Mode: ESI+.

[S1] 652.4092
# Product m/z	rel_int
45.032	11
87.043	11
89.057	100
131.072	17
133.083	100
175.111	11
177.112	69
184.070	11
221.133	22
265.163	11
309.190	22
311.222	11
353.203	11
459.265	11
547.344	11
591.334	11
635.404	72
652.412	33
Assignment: Composition C28H62NO15+; not identified further. RT 136 s.

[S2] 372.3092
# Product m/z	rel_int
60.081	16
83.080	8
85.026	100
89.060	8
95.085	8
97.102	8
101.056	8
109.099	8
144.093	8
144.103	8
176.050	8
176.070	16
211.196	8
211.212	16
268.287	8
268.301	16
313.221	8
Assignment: Ion formula probably C21H42NO4+. Some main peaks are unassigned, so the spectrum may be mixed. RT 134 s.

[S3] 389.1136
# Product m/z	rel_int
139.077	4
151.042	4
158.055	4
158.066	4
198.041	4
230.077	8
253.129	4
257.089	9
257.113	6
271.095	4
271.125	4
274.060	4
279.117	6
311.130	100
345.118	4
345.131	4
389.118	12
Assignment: Ion formula probably C17H22N2NaO5S+. This scan alone may not settle the call. RT 133 s.

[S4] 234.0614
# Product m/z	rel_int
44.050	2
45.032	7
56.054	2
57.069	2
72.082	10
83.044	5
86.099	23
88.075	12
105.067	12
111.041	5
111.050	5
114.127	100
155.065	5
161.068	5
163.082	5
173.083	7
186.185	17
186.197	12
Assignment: Small ions: 88.075 C4H10NO+, 72.082 C4H10N+, 45.032 C2H5O+. Formula candidates: C9H16NO2S2+ 0.24. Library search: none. RT 135 s.

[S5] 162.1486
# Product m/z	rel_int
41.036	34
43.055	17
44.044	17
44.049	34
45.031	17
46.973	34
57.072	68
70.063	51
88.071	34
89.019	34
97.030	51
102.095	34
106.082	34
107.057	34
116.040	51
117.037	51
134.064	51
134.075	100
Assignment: Ion formula probably C8H20NO2+. This scan alone may not settle the call. Some main peaks are unassigned, so the spectrum may be mixed. RT 132 s.

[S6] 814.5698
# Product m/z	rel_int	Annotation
86.093	3
184.076	28	C12H10NO+
185.073	3
609.497	2
631.432	2
631.478	3
631.503	3
753.442	2
754.530	3
755.491	19	C43H73NaO7P+ (C3H9N lost)
755.507	31
755.565	3
756.566	2
812.082	2
812.134	2
812.490	2
812.551	5
814.579	100	precursor
Assignment: Ion formula probably C46H82NNaO7P+. This spectrum alone may not be enough to confirm it. RT 139 s.

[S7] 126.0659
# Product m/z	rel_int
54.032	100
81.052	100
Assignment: Composition C5H8N3O+; not identified further. This scan alone may not settle the call. Some main peaks are unassigned, so the spectrum may be mixed. RT 138 s.

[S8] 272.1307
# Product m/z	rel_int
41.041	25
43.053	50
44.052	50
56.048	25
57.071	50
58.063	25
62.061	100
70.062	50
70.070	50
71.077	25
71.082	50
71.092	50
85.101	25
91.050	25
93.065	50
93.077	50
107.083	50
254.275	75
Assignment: Small ions: 85.101 C6H13+, 62.061 C2H8NO+, 57.071 C4H9+. Formula: undetermined. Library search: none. The spectrum may be mixed. RT 135 s.

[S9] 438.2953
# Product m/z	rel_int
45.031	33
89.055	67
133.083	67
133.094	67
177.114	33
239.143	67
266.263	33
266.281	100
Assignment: Composition C21H45NO6P+; not identified further. RT 137 s.

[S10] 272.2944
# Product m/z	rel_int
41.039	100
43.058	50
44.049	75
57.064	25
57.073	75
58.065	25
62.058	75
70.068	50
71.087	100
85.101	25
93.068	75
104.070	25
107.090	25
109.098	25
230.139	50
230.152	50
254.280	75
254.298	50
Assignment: Formula candidates: C17H38NO+ 0.77. Top candidate: [M+H]+ of C17H37NO. Under C17H38NO+: fragment formulas: 85.101 C6H13+, 71.087 C5H11+, 62.058 C2H8NO+, 58.065 C3H8N+, 44.049 C2H6N+, 41.039 C3H5+. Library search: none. RT 136 s.

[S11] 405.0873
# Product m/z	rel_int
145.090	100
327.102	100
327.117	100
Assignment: Ion C17H22KN2O5S+, likely [M+K]+ of C17H22N2O5S; structure open. This ion alone may not settle the call. RT 134 s.

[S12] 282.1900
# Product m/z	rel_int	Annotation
45.030	5
55.018	5	C3H3O+
57.030	5
85.025	5
89.060	5	C4H9O2+ (C8H19NO4 lost)
97.096	5
116.048	5
136.062	5
150.076	100	C5H12NO4+ (C7H16O2 lost)
Assignment: Ion formula probably C12H28NO6+. This scan alone may not settle the call. RT 137 s.

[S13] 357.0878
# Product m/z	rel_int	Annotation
45.030	4
89.057	9
115.034	4
159.091	4
160.035	4
181.074	9
182.021	100	C9H5NNaO2+ (C7H13NO2S lost)
195.080	4
198.049	68
213.038	4	C13H9OS+ (C3H9N2NaO3 lost)
213.138	9
239.073	9
239.082	4
253.121	9
253.134	4	C16H17N2O+ (HNaO3S lost)
258.065	4
263.033	4
284.235	9
Assignment: Likely Penicillin G, CC1(C)SC2C(NC(=O)Cc3ccccc3)C(=O)N2C1C(=O)O or a close isomer (C16H18N2O4S, [M+Na]+). Likely class: Peptidomimetics. RT 133 s.
Possible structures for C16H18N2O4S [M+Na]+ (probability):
0.85 Penicillin G, CC1(C)SC2C(NC(=O)Cc3ccccc3)C(=O)N2C1C(=O)O
0.15 other

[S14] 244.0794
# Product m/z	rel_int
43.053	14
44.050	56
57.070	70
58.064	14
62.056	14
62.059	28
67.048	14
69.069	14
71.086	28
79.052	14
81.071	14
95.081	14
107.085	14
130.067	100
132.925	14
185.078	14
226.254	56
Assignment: Small ions: 71.086 C5H11+, 69.069 C5H9+, 62.059 C2H8NO+, 58.064 C3H8N+, 57.070 C4H9+, 44.050 C2H6N+. Formula: undetermined. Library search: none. The spectrum may be mixed. RT 138 s.

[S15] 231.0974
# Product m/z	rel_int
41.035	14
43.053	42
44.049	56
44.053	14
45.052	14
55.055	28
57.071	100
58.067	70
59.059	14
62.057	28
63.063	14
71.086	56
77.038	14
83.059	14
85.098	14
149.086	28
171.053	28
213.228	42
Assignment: Small ions: 71.086 C5H11+, 59.059 C2H7N2+, 58.067 C3H8N+, 57.071 C4H9+, 55.055 C4H7+, 44.049 C2H6N+. Formula candidates: C9H15N2O5+ 0.24. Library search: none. The spectrum may be mixed. RT 135 s.

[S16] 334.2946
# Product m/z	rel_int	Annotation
56.051	12	C3H6N+
58.068	23
70.063	12
85.099	6
86.059	12	C4H8NO+
88.077	18
91.054	6	C7H7+
104.071	12	C4H10NO2+
118.085	6	C5H12NO2+
132.100	12	C6H14NO2+
166.103	12
210.219	6
242.249	99	C15H32NO+ (C3H8O3 lost)
254.237	6
272.255	12
286.262	23
316.287	12	C18H38NO3+ (H2O lost)
334.293	100	precursor
Assignment: Ion C18H40NO4+, likely [M+H]+ of C18H39NO4; structure open. RT 137 s.
Possible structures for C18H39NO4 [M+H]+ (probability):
0.12 CCCCCCCCCCCC[N+]([O-])(CCO)CCOCCO (in silico)
0.11 3-[2,3-dihydroxypropyl(dodecyl)amino]propane-1,2-diol, CCCCCCCCCCCCN(CC(O)CO)CC(O)CO
0.77 other

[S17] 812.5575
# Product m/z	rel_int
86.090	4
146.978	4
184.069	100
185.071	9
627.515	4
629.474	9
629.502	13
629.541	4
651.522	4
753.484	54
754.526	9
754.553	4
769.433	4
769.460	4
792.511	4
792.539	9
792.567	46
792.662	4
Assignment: Composition C46H80NNaO7P+; not identified further. This ion alone may not settle the call. RT 139 s.

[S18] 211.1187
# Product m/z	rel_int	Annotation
42.036	6
59.050	6	C3H7O+ (C6H8N4O lost)
59.060	6	C2H7N2+ (C7H8N2O2 lost)
65.038	6	C5H5+ (C4H10N4O2 lost)
67.052	6
81.046	100	C4H5N2+ (C5H10N2O2 lost)
82.023	6
82.047	6
107.060	11	C6H7N2+ (C3H8N2O2 lost)
119.080	6
121.085	11
122.070	95	C6H8N3+ (C3H7NO2 lost)
123.063	11
123.075	17
139.097	28	C6H11N4+ (C3H4O2 lost)
153.066	11	C7H9N2O2+ (C2H6N2 lost)
165.111	37
169.065	11
Assignment: Ion C9H15N4O2+, likely [M+H]+ of C9H14N4O2; structure open. Likely class: Diazines. This scan alone may not settle the call. RT 136 s.
Possible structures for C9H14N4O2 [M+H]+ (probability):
0.17 Cc1ncc(CNC(=O)C(C)O)c(N)n1 (in silico)
0.83 other

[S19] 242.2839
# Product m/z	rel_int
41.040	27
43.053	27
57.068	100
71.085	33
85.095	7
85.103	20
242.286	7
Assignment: Composition C16H36N+; not identified further. This scan alone may not settle the call. Some main peaks are unassigned, so the spectrum may be mixed. RT 139 s.

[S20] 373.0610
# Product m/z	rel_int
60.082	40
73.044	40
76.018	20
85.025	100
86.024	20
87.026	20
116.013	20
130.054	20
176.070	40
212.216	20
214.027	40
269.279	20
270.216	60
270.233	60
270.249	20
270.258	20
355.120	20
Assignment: Composition C16H18KN2O4S+; not identified further. This ion alone may not settle the call. Some main peaks are unassigned, so the spectrum may be mixed. RT 133 s.

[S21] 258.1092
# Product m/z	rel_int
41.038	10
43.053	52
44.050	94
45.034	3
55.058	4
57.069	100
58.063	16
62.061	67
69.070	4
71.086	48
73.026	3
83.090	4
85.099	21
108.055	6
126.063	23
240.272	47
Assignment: Small ions: 71.086 C5H11+, 62.061 C2H8NO+, 57.069 C4H9+, 44.050 C2H6N+, 41.038 C3H5+. Formula: undetermined. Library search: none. The spectrum may be mixed. RT 137 s.

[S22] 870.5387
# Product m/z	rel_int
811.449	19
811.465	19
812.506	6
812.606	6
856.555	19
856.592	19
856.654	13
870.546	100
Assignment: Ion formula probably C48H82KNO8P+. This ion alone may not settle the call. RT 138 s.

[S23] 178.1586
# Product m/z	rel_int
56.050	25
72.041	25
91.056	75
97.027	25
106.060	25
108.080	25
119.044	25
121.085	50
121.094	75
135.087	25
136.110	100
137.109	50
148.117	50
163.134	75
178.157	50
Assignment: Ion formula probably C12H20N+. The spectrum may be mixed. RT 137 s.

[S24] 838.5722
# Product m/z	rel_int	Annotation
184.074	46
262.040	11
779.455	57
779.490	100	C42H77KO8P+ (C3H9N lost)
779.565	11
816.573	57
Assignment: Ion formula probably C45H86KNO8P+. RT 138 s.

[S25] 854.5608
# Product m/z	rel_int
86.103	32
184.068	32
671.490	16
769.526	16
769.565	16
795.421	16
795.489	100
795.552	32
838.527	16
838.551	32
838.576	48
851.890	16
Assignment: Ion formula probably C48H82NNaO8P+. This ion alone may not settle the call. RT 138 s.

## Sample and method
Species: Homo sapiens
Instrument: ABI Sciex 6600 TripleTOF
This injection: genotype: circLARP2 knockout; strain: PLC/PRF/5 (PLC) hepatocellular carcinoma cell line; material: Cultured cells; chromatography: HILIC; ACQUITY UPLC BEH Amide (100 x 2.1mm,1.7um)
Dataset: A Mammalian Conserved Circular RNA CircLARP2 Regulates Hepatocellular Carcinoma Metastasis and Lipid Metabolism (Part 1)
